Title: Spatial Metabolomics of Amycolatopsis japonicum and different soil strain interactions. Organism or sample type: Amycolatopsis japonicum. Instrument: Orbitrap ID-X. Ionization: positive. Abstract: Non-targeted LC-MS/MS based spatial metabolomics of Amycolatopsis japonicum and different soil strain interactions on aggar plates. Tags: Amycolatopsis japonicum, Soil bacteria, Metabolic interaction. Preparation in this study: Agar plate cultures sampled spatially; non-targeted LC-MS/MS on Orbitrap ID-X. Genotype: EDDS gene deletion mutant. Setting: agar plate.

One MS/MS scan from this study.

{"spectrum_id": "S1", "precursor": 332.3313, "charge_state": "1+", "rt_sec": 633, "peak_list": [[91.054, 100, "C7H7+"], [240.269, 30, "C16H34N+ loss of C7H8"], [332.332, 36, "C23H42N+ (precursor)"]]}
Interpretation: [M]+ of C23H42N; a weak lead is Benzyl-dimethyl-tetradecylammonium, CCCCCCCCCCCCCC[N+](C)(C)Cc1ccccc1 or something close to it. Likely class: Benzene and substituted derivatives.
Candidates, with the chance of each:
  Benzyl-dimethyl-tetradecylammonium, CCCCCCCCCCCCCC[N+](C)(C)Cc1ccccc1 as [M]+: 0.60
  Piptamine(antibiotic), CCCCCCCCCCCCCCCN(C)Cc1ccccc1 as [M+H]+: 0.05
  N-benzylhexadecan-1-amine, CCCCCCCCCCCCCCCCNCc1ccccc1 as [M+H]+: 0.03
  none of these: 0.32
